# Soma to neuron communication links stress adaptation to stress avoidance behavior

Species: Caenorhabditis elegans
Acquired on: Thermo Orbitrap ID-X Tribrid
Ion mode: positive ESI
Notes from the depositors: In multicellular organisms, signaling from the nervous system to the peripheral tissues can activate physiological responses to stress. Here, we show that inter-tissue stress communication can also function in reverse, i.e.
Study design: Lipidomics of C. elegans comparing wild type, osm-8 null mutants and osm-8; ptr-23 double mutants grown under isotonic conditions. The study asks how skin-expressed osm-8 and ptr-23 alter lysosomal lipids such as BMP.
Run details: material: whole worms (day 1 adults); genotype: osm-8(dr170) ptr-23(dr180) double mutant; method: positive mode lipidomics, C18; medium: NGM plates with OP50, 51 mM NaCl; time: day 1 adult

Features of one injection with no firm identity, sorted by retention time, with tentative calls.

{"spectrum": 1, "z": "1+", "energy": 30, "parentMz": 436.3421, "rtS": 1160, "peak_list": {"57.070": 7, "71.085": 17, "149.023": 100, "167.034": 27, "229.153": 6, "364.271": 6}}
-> Likely formula C26H42O4 ([M+NH4]+, ion C26H46NO4+). Likely class: Benzene and substituted derivatives. Confidence 0.93.
Fragment ions: 57.070 C4H9+ | 71.085 C5H11+ | 149.023 C8H5O3+ | 167.034 C8H7O4+
Ranked candidates for C26H42O4 [M+NH4]+: Dinonyl phthalate, CCCCCCCCCOC(=O)c1ccccc1C(=O)OCCCCCCCCC: 11% | Octyl decyl phthalate, CCCCCCCCCCOC(=O)c1ccccc1C(=O)OCCCCCCCC: 5% | 1-O-heptyl 2-O-undecyl benzene-1,2-dicarboxylate, CCCCCCCCCCCOC(=O)c1ccccc1C(=O)OCCCCCCC: 4% | bis(2-ethylheptyl) benzene-1,2-dicarboxylate, CCCCCC(CC)COC(=O)c1ccccc1C(=O)OCC(CC)CCCCC: 3% | none of these: 77%

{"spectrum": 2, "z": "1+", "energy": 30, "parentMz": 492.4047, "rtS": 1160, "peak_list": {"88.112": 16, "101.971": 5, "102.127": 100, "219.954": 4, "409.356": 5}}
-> Ion formula probably C30H54NO4+. Confidence 0.72.
Fragment ions: 88.112 C5H14N+ | 102.127 C6H16N+

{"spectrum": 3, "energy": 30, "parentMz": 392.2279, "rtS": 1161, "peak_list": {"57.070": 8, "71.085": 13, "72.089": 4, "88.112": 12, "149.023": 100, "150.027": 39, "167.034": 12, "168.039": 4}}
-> Ion formula probably C18H34NO8+. Another ion of the same compound would help confirm this. Confidence 0.70. The spectrum may be mixed.
Fragment ions: 57.070 C4H9+ | 71.085 C5H11+ | 88.112 C5H14N+ | 149.023 C8H5O3+ | 167.034 C8H7O4+

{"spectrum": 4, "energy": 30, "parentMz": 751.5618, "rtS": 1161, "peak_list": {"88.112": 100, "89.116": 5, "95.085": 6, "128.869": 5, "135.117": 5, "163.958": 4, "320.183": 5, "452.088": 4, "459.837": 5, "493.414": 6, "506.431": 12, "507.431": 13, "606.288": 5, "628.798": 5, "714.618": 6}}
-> Low-mass fragments fit 95.085 C7H11+, 88.112 C5H14N+. The spectrum may be mixed.

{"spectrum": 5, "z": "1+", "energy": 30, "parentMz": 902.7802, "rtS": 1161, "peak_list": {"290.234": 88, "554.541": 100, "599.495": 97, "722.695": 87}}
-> Composition C56H104NO7+; not identified further. This scan alone may not settle the call.

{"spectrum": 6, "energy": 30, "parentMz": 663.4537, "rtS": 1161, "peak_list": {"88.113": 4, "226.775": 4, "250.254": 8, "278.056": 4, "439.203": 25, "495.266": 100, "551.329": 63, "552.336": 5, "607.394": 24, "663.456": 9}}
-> Likely Tris(2,4-di-tert-butylphenyl)phosphate, CC(C)(C)c1ccc(OP(=O)(Oc2ccc(C(C)(C)C)cc2C(C)(C)C)Oc2ccc(C(C)(C)C)cc2C(C)(C)C)c(C(C)(C)C)c1 (C42H63O4P, [M+H]+). Likely class: Organic phosphoric acids and derivatives. Confidence 0.79.
Fragment ions: 439.203 C26H32O4P+ | 495.266 C30H40O4P+ | 551.329 C34H48O4P+ | 663.456 C42H64O4P+ precursor
Ranked candidates for C42H63O4P [M+H]+: Tris(2,4-di-tert-butylphenyl)phosphate, CC(C)(C)c1ccc(OP(=O)(Oc2ccc(C(C)(C)C)cc2C(C)(C)C)Oc2ccc(C(C)(C)C)cc2C(C)(C)C)c(C(C)(C)C)c1: 79% | tris(3,5-ditert-butylphenyl) phosphate, CC(C)(C)c1cc(OP(=O)(Oc2cc(C(C)(C)C)cc(C(C)(C)C)c2)Oc2cc(C(C)(C)C)cc(C(C)(C)C)c2)cc(C(C)(C)C)c1: 4% | none of these: 17%

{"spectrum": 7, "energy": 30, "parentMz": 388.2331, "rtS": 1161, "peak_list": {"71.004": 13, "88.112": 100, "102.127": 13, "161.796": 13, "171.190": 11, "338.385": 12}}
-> Ion formula probably C19H34NO7+. Another ion of the same compound would help confirm this. Confidence 0.74. The spectrum may be mixed.
Fragment ions: 88.112 C5H14N+ | 102.127 C6H16N+

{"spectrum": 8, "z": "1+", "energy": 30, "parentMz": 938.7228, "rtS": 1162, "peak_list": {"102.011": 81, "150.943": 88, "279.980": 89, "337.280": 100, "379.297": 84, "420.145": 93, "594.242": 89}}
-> Ion formula probably C61H96NO6+. This scan alone may not settle the call. Some main peaks are unassigned, so the spectrum may be mixed.

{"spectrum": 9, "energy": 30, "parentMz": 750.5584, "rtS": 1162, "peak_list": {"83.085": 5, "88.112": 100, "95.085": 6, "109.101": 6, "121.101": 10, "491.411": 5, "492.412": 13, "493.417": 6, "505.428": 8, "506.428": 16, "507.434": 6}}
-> Low-mass fragments fit 109.101 C8H13+, 95.085 C7H11+, 88.112 C5H14N+, 83.085 C6H11+. The spectrum may be mixed.

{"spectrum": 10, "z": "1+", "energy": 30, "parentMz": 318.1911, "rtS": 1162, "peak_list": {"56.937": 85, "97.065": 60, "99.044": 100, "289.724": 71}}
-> Ion formula probably C15H28NO6+. Confidence 0.76.
Fragment ions: 97.065 C6H9O+ | 99.044 C5H7O2+

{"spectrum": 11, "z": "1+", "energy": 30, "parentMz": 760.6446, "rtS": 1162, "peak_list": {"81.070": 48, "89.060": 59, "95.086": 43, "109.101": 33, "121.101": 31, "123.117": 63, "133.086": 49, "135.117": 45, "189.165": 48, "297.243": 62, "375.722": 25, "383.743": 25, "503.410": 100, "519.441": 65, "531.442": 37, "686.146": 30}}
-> Ion formula probably C47H86NO6+.
Fragment ions: 81.070 C6H9+ | 95.086 C7H11+ | 109.101 C8H13+ | 121.101 C9H13+ | 123.117 C9H15+ | 135.117 C10H15+ | 503.410 C32H55O4+ | 519.441 C33H59O4+

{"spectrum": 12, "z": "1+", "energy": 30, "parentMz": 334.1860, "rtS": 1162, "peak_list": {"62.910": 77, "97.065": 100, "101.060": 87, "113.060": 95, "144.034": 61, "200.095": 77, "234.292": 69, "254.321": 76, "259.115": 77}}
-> Composition C15H28NO7+; not identified further. This scan alone may not settle the call. Some main peaks are unassigned, so the spectrum may be mixed.

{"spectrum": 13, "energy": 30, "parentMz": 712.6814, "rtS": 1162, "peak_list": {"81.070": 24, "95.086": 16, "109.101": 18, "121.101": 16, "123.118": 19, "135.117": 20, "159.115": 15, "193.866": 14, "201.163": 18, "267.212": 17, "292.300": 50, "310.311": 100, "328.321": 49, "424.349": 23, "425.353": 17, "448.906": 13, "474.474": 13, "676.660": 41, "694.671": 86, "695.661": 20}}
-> Composition C44H90NO5+; not identified further. Likely class: Sphingolipids. Confidence 1.00. The spectrum may be mixed.
Fragment ions: 81.070 C6H9+ | 95.086 C7H11+ | 109.101 C8H13+ | 121.101 C9H13+ | 135.117 C10H15+ | 201.163 C15H21+ | 292.300 C20H38N+ | 328.321 C20H42NO2+ | 676.660 C44H86NO3+ | 694.671 C44H88NO4+

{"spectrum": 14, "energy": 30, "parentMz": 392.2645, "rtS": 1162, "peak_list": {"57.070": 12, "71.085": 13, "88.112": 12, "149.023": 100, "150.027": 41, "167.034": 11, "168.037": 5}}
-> Ion formula probably C19H38NO7+. Another ion of the same compound would help confirm this. Confidence 0.74. The spectrum may be mixed.
Fragment ions: 57.070 C4H9+ | 71.085 C5H11+ | 88.112 C5H14N+ | 149.023 C8H5O3+ | 167.034 C8H7O4+

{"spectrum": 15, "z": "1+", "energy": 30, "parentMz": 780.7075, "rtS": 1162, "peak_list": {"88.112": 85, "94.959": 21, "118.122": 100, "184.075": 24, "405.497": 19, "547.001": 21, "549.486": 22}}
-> Ion formula probably C48H94NO6+. This scan alone may not settle the call. Confidence 0.85.
Fragment ions: 184.075 C12H10NO+ | 549.486 C35H65O4+

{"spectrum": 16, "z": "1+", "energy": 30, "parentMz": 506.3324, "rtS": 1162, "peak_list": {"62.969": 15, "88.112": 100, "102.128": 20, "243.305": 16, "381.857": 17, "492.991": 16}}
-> Low-mass fragments fit 88.112 C5H14N+. Ranked ion formulas (unconfirmed): C25H48NO9+ 0.11.

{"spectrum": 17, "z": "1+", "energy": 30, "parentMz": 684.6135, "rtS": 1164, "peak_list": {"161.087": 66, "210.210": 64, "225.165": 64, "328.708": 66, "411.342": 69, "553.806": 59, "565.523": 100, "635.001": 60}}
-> Ion formula probably C41H82NO6+. Some main peaks are unassigned, so the spectrum may be mixed.

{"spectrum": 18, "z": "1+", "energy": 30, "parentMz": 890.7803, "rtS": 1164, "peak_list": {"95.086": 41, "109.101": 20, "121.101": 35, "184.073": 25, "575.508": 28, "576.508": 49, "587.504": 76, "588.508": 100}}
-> Ion formula probably C55H104NO7+. Confidence 0.89.
Fragment ions: 95.086 C7H11+ | 109.101 C8H13+ | 121.101 C9H13+ | 184.073 C9H12O4+• | 587.504 C38H67O4+

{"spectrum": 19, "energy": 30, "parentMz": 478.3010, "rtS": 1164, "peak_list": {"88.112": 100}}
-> Low-mass fragments fit 88.112 C5H14N+. Ranked ion formulas (unconfirmed): C23H44NO9+ 0.88. The spectrum may be mixed.
